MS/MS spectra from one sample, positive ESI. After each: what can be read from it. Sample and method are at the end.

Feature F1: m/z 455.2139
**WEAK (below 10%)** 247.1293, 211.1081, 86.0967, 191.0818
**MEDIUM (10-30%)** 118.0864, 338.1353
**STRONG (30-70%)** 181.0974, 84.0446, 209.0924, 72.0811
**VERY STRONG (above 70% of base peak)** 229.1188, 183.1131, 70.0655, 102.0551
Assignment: C20H31N4O8+; most likely C20H30N4O8 as [M+H]+. No structure assigned. Likely class: Polypeptides. Confidence 0.87. tR 239 s.
Peaks:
- 338.1353 = C15H20N3O6+ (C5H11NO2 lost)
- 247.1293 = C10H19N2O5+
- 229.1188 = C10H17N2O4+
- 211.1081 = C10H15N2O3+
- 209.0924 = C10H13N2O3+
- 183.1131 = C9H15N2O2+
- 181.0974 = C9H13N2O2+
- 118.0864 = C5H12NO2+
- 102.0551 = C4H8NO2+
- 86.0967 = C5H12N+
- 84.0446 = C4H6NO+
- 72.0811 = C4H10N+
- 70.0655 = C4H8N+
Candidates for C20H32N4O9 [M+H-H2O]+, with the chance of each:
- CC(C)C(NC(=O)C(CCC(=O)O)NC(=O)C1CCCN1C(=O)C(N)CCC(=O)O)C(=O)O (in silico) (10%)
- not listed (90%)

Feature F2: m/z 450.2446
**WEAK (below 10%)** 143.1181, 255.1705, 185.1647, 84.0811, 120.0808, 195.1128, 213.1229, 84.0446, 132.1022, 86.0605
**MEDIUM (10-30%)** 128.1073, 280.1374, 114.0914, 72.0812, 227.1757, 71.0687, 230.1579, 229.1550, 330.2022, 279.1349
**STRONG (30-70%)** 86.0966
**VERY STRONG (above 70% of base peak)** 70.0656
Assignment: Low-mass fragments fit 143.1181 C7H15N2O+, 132.1022 C6H14NO2+, 128.1073 C7H14NO+, 120.0808 C8H10N+, 114.0914 C6H12NO+, 86.0966 C5H12N+, 86.0605 C4H8NO+, 84.0811 C5H10N+, 84.0446 C4H6NO+, 72.0812 C4H10N+, 70.0656 C4H8N+. Possible markers: 86.0966 (leucine or isoleucine immonium), 70.0656 (proline immonium). No formula scored well. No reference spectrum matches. tR 241 s.

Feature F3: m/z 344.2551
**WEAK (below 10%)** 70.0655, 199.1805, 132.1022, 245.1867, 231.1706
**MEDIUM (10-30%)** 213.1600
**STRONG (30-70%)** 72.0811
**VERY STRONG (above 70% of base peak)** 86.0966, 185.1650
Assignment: [M+H]+ of C17H33N3O4; a weak lead is Val-Leu-Ile, CCC(C)C(NC(=O)C(CC(C)C)NC(=O)C(N)C(C)C)C(=O)O or something close to it. Confidence 0.52. tR 243 s.
Peaks:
- 245.1867 = C12H25N2O3+ (C5H9NO lost)
- 231.1706 = C11H23N2O3+ (C6H11NO lost)
- 213.1600 = C11H21N2O2+ (C6H13NO2 lost)
- 199.1805 = C11H23N2O+ (C6H11NO3 lost)
- 185.1650 = C10H21N2O+ (C7H13NO3 lost)
- 132.1022 = C6H14NO2+
- 86.0966 = C5H12N+
- 72.0811 = C4H10N+
- 70.0655 = C4H8N+
Candidates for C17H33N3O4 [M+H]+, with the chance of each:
- Val-Ile-Ile, CCC(C)C(NC(=O)C(NC(=O)C(N)C(C)C)C(C)CC)C(=O)O (6%)
- Val-Ile-Leu, CCC(C)C(NC(=O)C(N)C(C)C)C(=O)NC(CC(C)C)C(=O)O (4%)
- Val-Leu-Ile, CCC(C)C(NC(=O)C(CC(C)C)NC(=O)C(N)C(C)C)C(=O)O (3%)
- not listed (87%)

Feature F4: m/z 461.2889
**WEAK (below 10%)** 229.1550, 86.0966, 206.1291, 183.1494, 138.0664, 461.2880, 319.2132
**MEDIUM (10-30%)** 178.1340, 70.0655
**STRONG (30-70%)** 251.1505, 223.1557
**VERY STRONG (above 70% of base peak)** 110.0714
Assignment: Low-mass fragments fit 138.0664 C6H8N3O+, 110.0714 C5H8N3+, 86.0966 C5H12N+, 70.0655 C4H8N+. Possible markers: 110.0714 (histidine immonium). No formula scored well. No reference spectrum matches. tR 245 s.

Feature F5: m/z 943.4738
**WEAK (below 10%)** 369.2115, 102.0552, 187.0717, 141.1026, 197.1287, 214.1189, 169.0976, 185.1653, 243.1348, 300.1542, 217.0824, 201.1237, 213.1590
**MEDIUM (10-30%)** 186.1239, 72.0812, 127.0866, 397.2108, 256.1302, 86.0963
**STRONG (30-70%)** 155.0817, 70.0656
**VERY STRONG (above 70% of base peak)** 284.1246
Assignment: Best ion formula, uncertain: C40H67N10O16+. Confidence 0.74. tR 247 s.
Peaks:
- 397.2108 = C19H25N8O2+
- 217.0824 = C8H13N2O5+
- 214.1189 = C9H16N3O3+
- 201.1237 = C9H17N2O3+
- 197.1287 = C10H17N2O2+
- 187.0717 = C7H11N2O4+
- 186.1239 = C8H16N3O2+
- 185.1653 = C10H21N2O+
- 169.0976 = C8H13N2O2+
- 155.0817 = C7H11N2O2+
- 141.1026 = C7H13N2O+
- 127.0866 = C6H11N2O+
- 102.0552 = C4H8NO2+
- 86.0963 = C5H12N+
- 72.0812 = C4H10N+
- 70.0656 = C4H8N+

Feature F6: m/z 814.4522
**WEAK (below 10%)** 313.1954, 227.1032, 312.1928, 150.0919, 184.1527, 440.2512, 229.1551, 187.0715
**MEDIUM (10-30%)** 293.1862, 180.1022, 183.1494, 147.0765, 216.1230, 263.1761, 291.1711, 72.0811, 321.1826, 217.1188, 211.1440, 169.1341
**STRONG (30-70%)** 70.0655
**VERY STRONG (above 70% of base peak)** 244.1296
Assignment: Low-mass fragments fit 169.1341 C9H17N2O+, 150.0919 C9H12NO+, 147.0765 C5H11N2O3+, 72.0811 C4H10N+, 70.0655 C4H8N+. Possible markers: 70.0655 (proline immonium). No formula scored well. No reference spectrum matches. tR 247 s.

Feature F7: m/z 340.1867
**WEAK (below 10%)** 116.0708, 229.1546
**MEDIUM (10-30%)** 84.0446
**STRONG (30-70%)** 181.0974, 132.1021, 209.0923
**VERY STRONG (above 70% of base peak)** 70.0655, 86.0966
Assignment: [M+H]+ of C16H25N3O5; a weak lead is CCC(C)C(NC(=O)C1CCC(=O)N1)C(=O)N1CCCC1C(=O)O or something close to it. Confidence 0.51. tR 248 s.
Peaks:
- 229.1546 = C11H21N2O3+ (C5H5NO2 lost)
- 209.0923 = C10H13N2O3+ (C6H13NO2 lost)
- 181.0974 = C9H13N2O2+ (C7H13NO3 lost)
- 132.1021 = C6H14NO2+
- 116.0708 = C5H10NO2+
- 86.0966 = C5H12N+
- 84.0446 = C4H6NO+
- 70.0655 = C4H8N+
Candidates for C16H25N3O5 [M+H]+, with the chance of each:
- CCC(C)C(NC(=O)C1CCC(=O)N1)C(=O)N1CCCC1C(=O)O (6%)
- CC(C)CC(NC(=O)C1CCCN1C(=O)C1CCC(=O)N1)C(=O)O (in silico) (3%)
- CCC(C)C(NC(=O)C1CCCN1C(=O)C1CCC(=O)N1)C(=O)O (in silico) (3%)
- not listed (88%)

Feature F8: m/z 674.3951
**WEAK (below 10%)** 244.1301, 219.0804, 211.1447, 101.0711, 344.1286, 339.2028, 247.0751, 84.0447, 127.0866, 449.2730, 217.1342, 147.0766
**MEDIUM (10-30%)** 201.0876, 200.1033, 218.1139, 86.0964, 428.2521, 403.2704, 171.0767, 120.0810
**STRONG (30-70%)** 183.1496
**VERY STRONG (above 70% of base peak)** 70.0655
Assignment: Low-mass fragments fit 171.0767 C7H11N2O3+, 120.0810 C8H10N+, 101.0711 C4H9N2O+, 86.0964 C5H12N+, 84.0447 C4H6NO+, 70.0655 C4H8N+. Possible markers: 86.0964 (leucine or isoleucine immonium), 70.0655 (proline immonium). No formula scored well. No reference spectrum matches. tR 248 s.

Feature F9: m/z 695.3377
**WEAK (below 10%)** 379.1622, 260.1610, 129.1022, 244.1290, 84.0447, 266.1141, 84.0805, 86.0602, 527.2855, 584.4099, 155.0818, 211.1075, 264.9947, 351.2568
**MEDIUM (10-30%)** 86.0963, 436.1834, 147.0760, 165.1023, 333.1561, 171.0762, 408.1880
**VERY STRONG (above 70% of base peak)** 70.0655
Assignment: Best ion formula, uncertain: C30H47N8O11+. Confidence 0.72. tR 253 s.
Peaks:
- 264.9947 = C6H5N2O10+
- 260.1610 = C11H22N3O4+
- 244.1290 = C10H18N3O4+
- 211.1075 = C10H15N2O3+
- 171.0762 = C7H11N2O3+
- 165.1023 = C9H13N2O+
- 155.0818 = C7H11N2O2+
- 147.0760 = C5H11N2O3+
- 129.1022 = C6H13N2O+
- 86.0963 = C5H12N+
- 86.0602 = C4H8NO+
- 84.0805 = C5H10N+
- 84.0447 = C4H6NO+
- 70.0655 = C4H8N+

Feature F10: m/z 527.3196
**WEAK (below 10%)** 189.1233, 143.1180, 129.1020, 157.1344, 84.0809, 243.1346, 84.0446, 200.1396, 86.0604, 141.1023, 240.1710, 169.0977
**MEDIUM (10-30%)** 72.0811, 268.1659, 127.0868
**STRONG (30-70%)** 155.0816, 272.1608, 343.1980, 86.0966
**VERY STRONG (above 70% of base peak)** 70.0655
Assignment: Best ion formula, uncertain: C24H43N6O7+. Confidence 0.54. tR 254 s.
Peaks:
- 343.1980 = C15H27N4O5+ (C9H16N2O2 lost)
- 272.1608 = C12H22N3O4+
- 268.1659 = C13H22N3O3+
- 189.1233 = C8H17N2O3+
- 157.1344 = C8H17N2O+
- 155.0816 = C7H11N2O2+
- 143.1180 = C7H15N2O+
- 129.1020 = C6H13N2O+
- 127.0868 = C6H11N2O+
- 86.0966 = C5H12N+
- 84.0809 = C5H10N+
- 72.0811 = C4H10N+
- 70.0655 = C4H8N+

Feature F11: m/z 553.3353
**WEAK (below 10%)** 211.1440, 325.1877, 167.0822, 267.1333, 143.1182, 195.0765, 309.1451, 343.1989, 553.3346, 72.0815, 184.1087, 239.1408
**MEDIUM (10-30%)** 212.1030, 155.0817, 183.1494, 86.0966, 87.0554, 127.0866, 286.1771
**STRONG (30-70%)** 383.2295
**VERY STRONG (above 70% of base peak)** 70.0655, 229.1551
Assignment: C26H45N6O7+; most likely C26H44N6O7 as [M+H]+. No structure assigned. Confidence 0.89. tR 256 s.
Peaks:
- 553.3346 = C26H45N6O7+ precursor
- 383.2295 = C18H31N4O5+ (C8H14N2O2 lost)
- 325.1877 = C15H25N4O4+
- 309.1451 = C15H21N2O5+
- 286.1771 = C13H24N3O4+
- 267.1333 = C13H19N2O4+
- 229.1551 = C11H21N2O3+
- 212.1030 = C9H14N3O3+
- 211.1440 = C11H19N2O2+
- 195.0765 = C9H11N2O3+
- 183.1494 = C10H19N2O+
- 167.0822 = C8H11N2O2+
- 155.0817 = C7H11N2O2+
- 143.1182 = C7H15N2O+
- 127.0866 = C6H11N2O+
- 87.0554 = C3H7N2O+
- 86.0966 = C5H12N+
- 70.0655 = C4H8N+

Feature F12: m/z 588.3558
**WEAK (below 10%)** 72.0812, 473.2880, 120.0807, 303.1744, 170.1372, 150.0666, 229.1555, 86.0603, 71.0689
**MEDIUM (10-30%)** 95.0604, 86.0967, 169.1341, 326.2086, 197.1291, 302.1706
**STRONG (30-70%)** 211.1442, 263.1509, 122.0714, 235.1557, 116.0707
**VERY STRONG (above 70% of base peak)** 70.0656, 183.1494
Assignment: Low-mass fragments fit 169.1341 C9H17N2O+, 122.0714 C6H8N3+, 120.0807 C8H10N+, 116.0707 C5H10NO2+, 95.0604 C5H7N2+, 86.0967 C5H12N+, 72.0812 C4H10N+, 70.0656 C4H8N+. Possible markers: 86.0967 (leucine or isoleucine immonium), 70.0656 (proline immonium). No formula scored well. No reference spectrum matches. tR 258 s.

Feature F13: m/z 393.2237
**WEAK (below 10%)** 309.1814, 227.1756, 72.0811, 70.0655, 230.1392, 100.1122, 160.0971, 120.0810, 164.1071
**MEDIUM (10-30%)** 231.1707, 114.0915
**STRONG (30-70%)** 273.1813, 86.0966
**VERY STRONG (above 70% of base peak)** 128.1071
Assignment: C17H33N2O8+; most likely C17H32N2O8 as [M+H]+. No structure assigned. Confidence 0.88. tR 260 s.
Peaks:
- 309.1814 = C16H25N2O4+ (CH8O4 lost)
- 273.1813 = C13H25N2O4+ (C4H8O4 lost)
- 231.1707 = C11H23N2O3+ (C6H10O5 lost)
- 230.1392 = C11H20NO4+ (C6H13NO4 lost)
- 227.1756 = C12H23N2O2+ (C5H10O6 lost)
- 128.1071 = C7H14NO+
- 114.0915 = C6H12NO+
- 100.1122 = C6H14N+
- 86.0966 = C5H12N+
- 72.0811 = C4H10N+
- 70.0655 = C4H8N+

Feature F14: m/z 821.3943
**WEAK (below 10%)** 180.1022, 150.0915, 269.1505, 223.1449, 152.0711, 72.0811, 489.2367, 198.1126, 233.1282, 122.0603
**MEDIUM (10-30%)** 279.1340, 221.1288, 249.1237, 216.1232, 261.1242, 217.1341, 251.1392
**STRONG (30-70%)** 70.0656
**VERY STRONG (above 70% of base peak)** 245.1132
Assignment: Best ion formula, uncertain: C38H57N6O14+. Confidence 0.72. tR 262 s.
Peaks:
- 279.1340 = C14H19N2O4+
- 261.1242 = C14H17N2O3+
- 251.1392 = C13H19N2O3+
- 249.1237 = C13H17N2O3+
- 245.1132 = C10H17N2O5+
- 233.1282 = C13H17N2O2+
- 223.1449 = C12H19N2O2+
- 221.1288 = C12H17N2O2+
- 217.1341 = C13H17N2O+
- 216.1232 = C10H18NO4+
- 198.1126 = C10H16NO3+
- 180.1022 = C10H14NO2+
- 152.0711 = C8H10NO2+
- 150.0915 = C9H12NO+
- 72.0811 = C4H10N+
- 70.0656 = C4H8N+

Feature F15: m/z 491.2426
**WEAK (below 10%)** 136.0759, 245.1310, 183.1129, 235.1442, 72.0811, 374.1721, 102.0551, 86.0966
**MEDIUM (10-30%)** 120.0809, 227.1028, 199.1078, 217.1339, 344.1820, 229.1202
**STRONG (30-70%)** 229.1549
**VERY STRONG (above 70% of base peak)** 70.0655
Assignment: Low-mass fragments fit 136.0759 C8H10NO+, 120.0809 C8H10N+, 70.0655 C4H8N+. Possible markers: 120.0809 (phenylalanine immonium), 70.0655 (proline immonium). No formula scored well. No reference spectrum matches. tR 264 s.

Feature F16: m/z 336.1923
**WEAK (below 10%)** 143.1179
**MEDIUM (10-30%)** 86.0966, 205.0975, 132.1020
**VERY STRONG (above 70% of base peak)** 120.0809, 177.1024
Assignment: C17H26N3O4+; most likely C17H25N3O4 as [M+H]+. No structure assigned. Confidence 1.00. tR 264 s.
Peaks:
- 205.0975 = C11H13N2O2+ (C6H13NO2 lost)
- 177.1024 = C10H13N2O+ (C7H13NO3 lost)
- 132.1020 = C6H14NO2+
- 120.0809 = C8H10N+
- 86.0966 = C5H12N+
Candidates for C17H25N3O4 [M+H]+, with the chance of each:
- Gly-Phe-Leu, CC(C)CC(NC(=O)C(Cc1ccccc1)NC(=O)CN)C(=O)O (20%)
- Gly-Phe-Ile, CCC(C)C(NC(=O)C(Cc1ccccc1)NC(=O)CN)C(=O)O (6%)
- Phe-Gly-Leu, CC(C)CC(NC(=O)CNC(=O)C(N)Cc1ccccc1)C(=O)O (3%)
- not listed (71%)

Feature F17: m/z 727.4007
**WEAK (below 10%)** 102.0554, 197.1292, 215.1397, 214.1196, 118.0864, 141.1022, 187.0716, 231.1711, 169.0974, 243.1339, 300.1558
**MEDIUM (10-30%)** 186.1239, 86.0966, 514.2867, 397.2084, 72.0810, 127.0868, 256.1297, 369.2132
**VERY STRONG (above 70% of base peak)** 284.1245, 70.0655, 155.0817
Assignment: Best ion formula, uncertain: C32H55N8O11+. Confidence 0.64. tR 267 s.
Peaks:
- 514.2867 = C23H40N5O8+
- 300.1558 = C13H22N3O5+
- 284.1245 = C12H18N3O5+
- 256.1297 = C11H18N3O4+
- 243.1339 = C11H19N2O4+
- 231.1711 = C11H23N2O3+
- 215.1397 = C10H19N2O3+
- 214.1196 = C9H16N3O3+
- 197.1292 = C10H17N2O2+
- 187.0716 = C7H11N2O4+
- 186.1239 = C8H16N3O2+
- 169.0974 = C8H13N2O2+
- 155.0817 = C7H11N2O2+
- 141.1022 = C7H13N2O+
- 127.0868 = C6H11N2O+
- 118.0864 = C5H12NO2+
- 102.0554 = C4H8NO2+
- 86.0966 = C5H12N+
- 72.0810 = C4H10N+
- 70.0655 = C4H8N+

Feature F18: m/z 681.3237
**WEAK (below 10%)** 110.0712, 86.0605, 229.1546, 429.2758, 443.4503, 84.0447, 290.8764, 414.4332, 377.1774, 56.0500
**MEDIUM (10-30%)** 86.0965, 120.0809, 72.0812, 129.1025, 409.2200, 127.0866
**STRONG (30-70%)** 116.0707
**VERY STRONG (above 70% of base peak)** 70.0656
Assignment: [M+Na]+ of C32H46N6O9; a weak lead is CC(NC(=O)C(N)C(C)C)C(=O)N1CCCC1C(=O)NC(Cc1ccccc1)C(=O)N1CCCC1C(=O)NC(CCC(=O)O)C(=O)O or something close to it. Another ion of the same compound would help confirm this. Confidence 0.69. tR 268 s.
Peaks:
- 229.1546 = C11H21N2O3+
- 129.1025 = C6H13N2O+
- 127.0866 = C6H11N2O+
- 120.0809 = C8H10N+
- 116.0707 = C5H10NO2+
- 110.0712 = C5H8N3+
- 86.0965 = C5H12N+
- 86.0605 = C4H8NO+
- 84.0447 = C4H6NO+
- 72.0812 = C4H10N+
- 70.0656 = C4H8N+
- 56.0500 = C3H6N+

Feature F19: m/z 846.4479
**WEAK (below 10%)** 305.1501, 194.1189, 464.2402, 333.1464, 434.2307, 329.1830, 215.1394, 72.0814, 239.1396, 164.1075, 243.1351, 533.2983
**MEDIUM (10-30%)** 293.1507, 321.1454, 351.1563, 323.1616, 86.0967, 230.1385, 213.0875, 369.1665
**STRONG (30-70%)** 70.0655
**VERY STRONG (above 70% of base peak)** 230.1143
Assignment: Low-mass fragments fit 164.1075 C10H14NO+, 86.0967 C5H12N+, 72.0814 C4H10N+, 70.0655 C4H8N+. Possible markers: 86.0967 (leucine or isoleucine immonium), 70.0655 (proline immonium). No formula scored well. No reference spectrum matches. tR 269 s.

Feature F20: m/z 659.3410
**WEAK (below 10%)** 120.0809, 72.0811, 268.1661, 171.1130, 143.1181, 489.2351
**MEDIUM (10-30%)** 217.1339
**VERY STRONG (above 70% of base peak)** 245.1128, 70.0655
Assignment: Likely CC(NC(=O)C(N)C(C)C)C(=O)N1CCCC1C(=O)NC(Cc1ccccc1)C(=O)N1CCCC1C(=O)NC(CCC(=O)O)C(=O)O or a close isomer (C32H46N6O9, [M+H]+). Likely class: Carboxylic acids and derivatives. Confidence 0.74. tR 269 s.
Peaks:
- 268.1661 = C13H22N3O3+
- 245.1128 = C10H17N2O5+
- 217.1339 = C13H17N2O+
- 171.1130 = C8H15N2O2+
- 120.0809 = C8H10N+
- 72.0811 = C4H10N+
- 70.0655 = C4H8N+
Candidates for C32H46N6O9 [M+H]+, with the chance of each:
- CC(NC(=O)C(N)C(C)C)C(=O)N1CCCC1C(=O)NC(Cc1ccccc1)C(=O)N1CCCC1C(=O)NC(CCC(=O)O)C(=O)O (74%)
- not listed (26%)

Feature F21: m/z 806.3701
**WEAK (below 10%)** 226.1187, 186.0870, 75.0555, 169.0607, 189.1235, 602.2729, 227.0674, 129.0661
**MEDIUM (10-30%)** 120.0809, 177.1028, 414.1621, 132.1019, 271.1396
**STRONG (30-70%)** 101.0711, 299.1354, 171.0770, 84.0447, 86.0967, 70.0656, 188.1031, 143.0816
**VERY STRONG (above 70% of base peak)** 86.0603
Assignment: Low-mass fragments fit 171.0770 C7H11N2O3+, 169.0607 C7H9N2O3+, 143.0816 C6H11N2O2+, 132.1019 C6H14NO2+, 129.0661 C5H9N2O2+, 120.0809 C8H10N+, 101.0711 C4H9N2O+, 86.0967 C5H12N+, 86.0603 C4H8NO+, 84.0447 C4H6NO+, 75.0555 C2H7N2O+, 70.0656 C4H8N+. Possible markers: 120.0809 (phenylalanine immonium), 86.0967 (leucine or isoleucine immonium), 84.0447 (glutamate or glutamine fragment). No formula scored well. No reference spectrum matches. tR 271 s.

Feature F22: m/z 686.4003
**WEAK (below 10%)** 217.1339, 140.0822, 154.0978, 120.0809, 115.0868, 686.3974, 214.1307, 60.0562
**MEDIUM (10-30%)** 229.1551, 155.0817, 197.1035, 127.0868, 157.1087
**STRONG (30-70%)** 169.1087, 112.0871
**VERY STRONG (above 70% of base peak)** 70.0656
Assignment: [M+H]+ of C33H51N9O7; a weak lead is CCC(C)C(NC(=O)C1CCCN1C(=O)C(Cc1ccccc1)NC(=O)C1CCCN1C(=O)CNC(=O)C(N)CCCNC(=N)N)C(=O)O or something close to it. Confidence 0.60. tR 273 s.
Peaks:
- 686.3974 = C33H52N9O7+ precursor
- 229.1551 = C11H21N2O3+
- 217.1339 = C13H17N2O+
- 197.1035 = C8H13N4O2+
- 169.1087 = C7H13N4O+
- 157.1087 = C6H13N4O+
- 155.0817 = C7H11N2O2+
- 154.0978 = C7H12N3O+
- 140.0822 = C6H10N3O+
- 127.0868 = C6H11N2O+
- 120.0809 = C8H10N+
- 115.0868 = C5H11N2O+
- 112.0871 = C5H10N3+
- 70.0656 = C4H8N+
Candidates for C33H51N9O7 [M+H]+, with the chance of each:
- CCC(C)C(NC(=O)C1CCCN1C(=O)C(Cc1ccccc1)NC(=O)C1CCCN1C(=O)CNC(=O)C(N)CCCNC(=N)N)C(=O)O (60%)
- not listed (40%)

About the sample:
Organism or sample type: Bacteroides thetaiotaomicron
Acquired on: Q Exactive
Preparation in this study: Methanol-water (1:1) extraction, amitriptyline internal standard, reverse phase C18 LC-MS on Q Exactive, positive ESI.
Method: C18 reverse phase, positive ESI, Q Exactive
Material: culture supernatant
Extract: methanol-water (1:1)
Strain: VPI-5482
Dose: 10 uL
Setting: anaerobic
Time: 0 h
Medium: diluted BHI
Treatment: IQ
Title: Bacteroides thetaiotaomicron
